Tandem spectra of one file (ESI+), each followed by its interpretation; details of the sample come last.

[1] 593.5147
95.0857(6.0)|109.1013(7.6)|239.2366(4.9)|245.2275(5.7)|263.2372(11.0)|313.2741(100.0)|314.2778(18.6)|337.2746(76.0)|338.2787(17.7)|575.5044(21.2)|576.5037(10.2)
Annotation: Tentative composition C37H69O5+. tR 639 s.
Peaks:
- 575.5044 C37H67O4+ (loss of H2O)
- 337.2746 C21H37O3+
- 313.2741 C19H37O3+
- 263.2372 C18H31O+
- 245.2275 C18H29+
- 239.2366 C16H31O+
- 109.1013 C8H13+
- 95.0857 C7H11+

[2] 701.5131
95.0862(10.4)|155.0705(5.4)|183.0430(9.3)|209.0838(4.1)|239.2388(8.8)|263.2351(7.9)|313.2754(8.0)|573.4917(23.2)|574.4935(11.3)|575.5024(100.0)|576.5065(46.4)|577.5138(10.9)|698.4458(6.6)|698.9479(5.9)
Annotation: Tentatively 1-palmitoyl-2-linoleoyl-glycero-3-phosphoethanol, CCCCCC=CCC=CCCCCCCCC(=O)OC(COC(=O)CCCCCCCCCCCCCCC)COP(=O)(O)OCC or a related isomer (C39H73O8P, [M+H]+). Class: Glycerophospholipids. tR 657 s.
Structure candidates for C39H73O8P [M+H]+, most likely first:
- 1-palmitoyl-2-linoleoyl-glycero-3-phosphoethanol, CCCCCC=CCC=CCCCCCCCC(=O)OC(COC(=O)CCCCCCCCCCCCCCC)COP(=O)(O)OCC, p=0.55
- CCCCCC=CCC=CCCCCCCCC(=O)OCC(COP(=O)(O)OCC)OC(=O)CCCCCCCCCCCCCCC, p=0.13
- CCCCCC=CCC=CCCCCCCCC(=O)OC(COC(=O)C(C)CCCCCCCCCCCCC)COP(=O)(O)OCC, p=0.03
- not listed, p=0.29
Peaks:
- 575.5024 C37H67O4+ (loss of C2H7O4P)
- 573.4917 C37H65O4+ (loss of C2H9O4P)
- 313.2754 C19H37O3+
- 239.2388 C16H31O+
- 183.0430 C5H12O5P+
- 95.0862 C7H11+

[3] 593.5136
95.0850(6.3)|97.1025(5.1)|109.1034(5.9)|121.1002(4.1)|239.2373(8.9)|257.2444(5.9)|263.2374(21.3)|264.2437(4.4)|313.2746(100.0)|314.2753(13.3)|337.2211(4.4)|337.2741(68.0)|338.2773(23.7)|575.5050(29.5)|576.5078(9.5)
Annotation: Tentative composition C37H69O5+. tR 672 s.
Peaks:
- 575.5050 C37H67O4+ (loss of H2O)
- 337.2741 C21H37O3+
- 313.2746 C19H37O3+
- 263.2374 C18H31O+
- 239.2373 C16H31O+
- 95.0850 C7H11+

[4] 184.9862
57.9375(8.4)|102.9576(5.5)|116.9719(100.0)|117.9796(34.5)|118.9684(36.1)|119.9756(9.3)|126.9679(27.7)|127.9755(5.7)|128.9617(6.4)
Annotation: Reads as inorganic or metal-containing ion. tR 686 s.

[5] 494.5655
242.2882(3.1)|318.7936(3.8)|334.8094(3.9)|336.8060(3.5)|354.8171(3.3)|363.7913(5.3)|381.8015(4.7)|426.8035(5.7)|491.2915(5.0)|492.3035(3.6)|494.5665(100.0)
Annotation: Reads as inorganic or metal-containing ion. tR 690 s.

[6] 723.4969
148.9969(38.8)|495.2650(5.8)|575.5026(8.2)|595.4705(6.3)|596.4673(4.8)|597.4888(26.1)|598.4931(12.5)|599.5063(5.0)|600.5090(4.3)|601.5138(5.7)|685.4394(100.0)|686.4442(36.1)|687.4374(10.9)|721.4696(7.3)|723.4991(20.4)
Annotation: Tentative composition C39H73NaO8P+. Much of the strong signal is not assigned to this ion. tR 714 s.

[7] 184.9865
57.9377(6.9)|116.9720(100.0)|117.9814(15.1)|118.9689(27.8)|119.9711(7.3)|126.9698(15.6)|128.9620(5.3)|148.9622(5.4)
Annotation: Reads as inorganic or metal-containing ion. tR 716 s.

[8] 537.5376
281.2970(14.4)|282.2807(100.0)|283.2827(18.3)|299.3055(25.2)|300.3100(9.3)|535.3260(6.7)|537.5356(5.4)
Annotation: Tentatively N-[2-(hexadecanoylamino)ethyl]hexadecanamide, CCCCCCCCCCCCCCCC(=O)NCCNC(=O)CCCCCCCCCCCCCCC or a related isomer (C34H68N2O2, [M+H]+). Class: Fatty Acyls. tR 717 s.
Structure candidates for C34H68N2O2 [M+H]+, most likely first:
- N-[2-(hexadecanoylamino)ethyl]hexadecanamide, CCCCCCCCCCCCCCCC(=O)NCCNC(=O)CCCCCCCCCCCCCCC, p=0.67
- not listed, p=0.33
Peaks:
- 537.5356 precursor
- 299.3055 C18H39N2O+
- 282.2807 C18H36NO+
- 281.2970 C18H37N2+

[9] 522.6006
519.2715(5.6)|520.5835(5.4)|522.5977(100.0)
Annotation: The ion is C36H76N+. This scan alone may not settle the call. tR 743 s.

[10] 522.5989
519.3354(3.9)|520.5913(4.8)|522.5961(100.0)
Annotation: The ion is C36H76N+. This scan alone may not settle the call. tR 745 s.

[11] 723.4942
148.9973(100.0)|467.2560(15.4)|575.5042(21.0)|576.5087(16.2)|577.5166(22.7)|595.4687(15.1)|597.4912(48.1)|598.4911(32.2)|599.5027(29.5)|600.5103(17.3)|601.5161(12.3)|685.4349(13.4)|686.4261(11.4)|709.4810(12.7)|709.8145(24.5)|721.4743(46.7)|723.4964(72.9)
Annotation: Tentatively CCCCCC=CCC=CCCCCCCCC(=O)OCC(COP(=O)(O)OCC)OC(=O)CCCCCCCCCCCCCCC or a related isomer (C39H73O8P, [M+Na]+). Class: Glycerophospholipids. tR 751 s.
Structure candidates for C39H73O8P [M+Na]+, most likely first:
- 1-palmitoyl-2-linoleoyl-glycero-3-phosphoethanol, CCCCCC=CCC=CCCCCCCCC(=O)OC(COC(=O)CCCCCCCCCCCCCCC)COP(=O)(O)OCC, p=0.30
- CCCCCC=CCC=CCCCCCCCC(=O)OCC(COP(=O)(O)OCC)OC(=O)CCCCCCCCCCCCCCC, p=0.20
- CCCCCC=CCC=CCCCCCCCC(=O)OC(COC(=O)C(C)CCCCCCCCCCCCC)COP(=O)(O)OCC, p=0.04
- not listed, p=0.46
Peaks:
- 723.4964 precursor
- 709.4810 C38H71NaO8P+ (loss of CH2)
- 601.5161 C37H70NaO4+ (loss of C2H3O4P)
- 599.5027 C37H68NaO4+ (loss of C2H5O4P)
- 598.4911 C37H67NaO4+•
- 577.5166 C35H70NaO4+ (loss of C4H3O4P)
- 467.2560 C23H41NaO6P+
- 148.9973 C2H7NaO4P+

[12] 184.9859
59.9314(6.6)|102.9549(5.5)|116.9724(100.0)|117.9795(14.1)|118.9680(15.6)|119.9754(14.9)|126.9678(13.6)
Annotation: Reads as inorganic or metal-containing ion. tR 763 s.

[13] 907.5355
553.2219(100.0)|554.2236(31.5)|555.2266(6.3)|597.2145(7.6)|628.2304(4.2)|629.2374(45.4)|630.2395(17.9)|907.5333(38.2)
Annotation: Tentative composition C55H72N4NaO6+. tR 779 s.
Structure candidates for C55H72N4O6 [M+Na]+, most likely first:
- Pheophytin-b, C=Cc1c(C)c2cc3nc(c4c5[nH]c(cc6nc(cc1[nH]2)C(C=O)=C6CC)c(C)c5C(=O)C4C(=O)OC)C(CCC(=O)OCC=C(C)CCCC(C)CCCC(C)CCCC(C)C)C3C, p=0.13
- not listed, p=0.87
Peaks:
- 907.5333 precursor
- 597.2145 C34H30N4NaO5+

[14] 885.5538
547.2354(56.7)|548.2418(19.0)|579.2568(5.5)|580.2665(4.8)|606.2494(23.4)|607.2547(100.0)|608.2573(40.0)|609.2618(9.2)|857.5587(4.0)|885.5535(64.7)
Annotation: Ion C55H73N4O6+, likely [M+H]+ of C55H72N4O6; structure open. Class: Tetrapyrroles and derivatives. tR 780 s.
Structure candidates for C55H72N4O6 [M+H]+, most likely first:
- C=CC1=C(C)C2=NC1=CC1=NC(=C(CC)C1=CO)C=c1[nH]c3c(c1C)C(=O)C(C(=O)OC)C=3C1=NC(=C2)C(C)C1CCC(=O)OCC=C(C)CCCC(C)CCCC(C)CCCC(C)C, p=0.30
- C=CC1=C(C)C2=NC1=CC1=NC(=CC3=NC4=C(C5=NC(=C2)C(C)C5CCC(=O)OCC=C(C)CCCC(C)CCCC(C)CCCC(C)C)C(O)(C(=O)OC)C(=O)C4=C3C)C(CC)=C1C, p=0.07
- C=CC1=C2C=C3N=C(C=c4[nH]c5c(c4C)C(=O)C(C(=O)OC)C=5C4=NC(=CC(=N2)C1=CO)C(C)C4CCC(=O)OCC=C(C)CCCC(C)CCCC(C)CCCC(C)C)C(CC)=C3C, p=0.04
- not listed, p=0.59
Peaks:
- 885.5535 precursor
- 857.5587 C54H73N4O5+ (loss of CO)
- 607.2547 C35H35N4O6+
- 606.2494 C35H34N4O6+•
- 548.2418 C35H34NO5+
- 547.2354 C33H31N4O4+

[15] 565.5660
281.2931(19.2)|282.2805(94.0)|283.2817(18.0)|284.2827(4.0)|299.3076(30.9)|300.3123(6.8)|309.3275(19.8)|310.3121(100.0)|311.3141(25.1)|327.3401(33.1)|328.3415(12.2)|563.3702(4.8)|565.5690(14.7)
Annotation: Likely N-[2-(hexadecanoylamino)ethyl]octadecanamide, CCCCCCCCCCCCCCCCCC(=O)NCCNC(=O)CCCCCCCCCCCCCCC or a close isomer (C36H72N2O2, [M+H]+). Class: Fatty Acyls. tR 785 s.
Structure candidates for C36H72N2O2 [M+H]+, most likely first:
- N-[2-(hexadecanoylamino)ethyl]octadecanamide, CCCCCCCCCCCCCCCCCC(=O)NCCNC(=O)CCCCCCCCCCCCCCC, p=0.73
- not listed, p=0.27
Peaks:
- 565.5690 precursor
- 310.3121 C20H40NO+
- 309.3275 C20H41N2+
- 299.3076 C18H39N2O+
- 282.2805 C18H36NO+

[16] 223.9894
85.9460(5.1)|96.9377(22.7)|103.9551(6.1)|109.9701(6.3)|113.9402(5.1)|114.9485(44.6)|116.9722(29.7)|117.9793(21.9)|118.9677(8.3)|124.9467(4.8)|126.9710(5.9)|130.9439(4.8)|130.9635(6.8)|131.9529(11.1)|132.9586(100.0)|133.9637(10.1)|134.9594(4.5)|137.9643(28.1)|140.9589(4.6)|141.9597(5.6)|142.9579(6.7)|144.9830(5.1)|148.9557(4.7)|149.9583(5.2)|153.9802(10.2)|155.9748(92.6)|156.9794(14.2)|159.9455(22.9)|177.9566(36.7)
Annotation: Reads as inorganic or metal-containing ion. tR 791 s.

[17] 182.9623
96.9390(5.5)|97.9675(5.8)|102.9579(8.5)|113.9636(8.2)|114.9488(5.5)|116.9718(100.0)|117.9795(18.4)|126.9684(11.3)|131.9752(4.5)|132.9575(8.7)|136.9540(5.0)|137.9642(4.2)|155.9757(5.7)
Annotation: Reads as inorganic or metal-containing ion. tR 791 s.

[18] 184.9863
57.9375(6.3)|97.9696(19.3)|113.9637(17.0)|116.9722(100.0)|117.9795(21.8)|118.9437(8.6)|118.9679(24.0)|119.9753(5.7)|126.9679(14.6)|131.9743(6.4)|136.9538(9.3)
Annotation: Reads as inorganic or metal-containing ion. tR 795 s.

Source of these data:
Source given for the study: food metagenome
Acquired on: maXis
This injection: material: curry plant; setting: food; food type: Curry_plant; method: C18 RP-UHPLC, positive mode, Bruker maXis Impact; extract: ethanol
Data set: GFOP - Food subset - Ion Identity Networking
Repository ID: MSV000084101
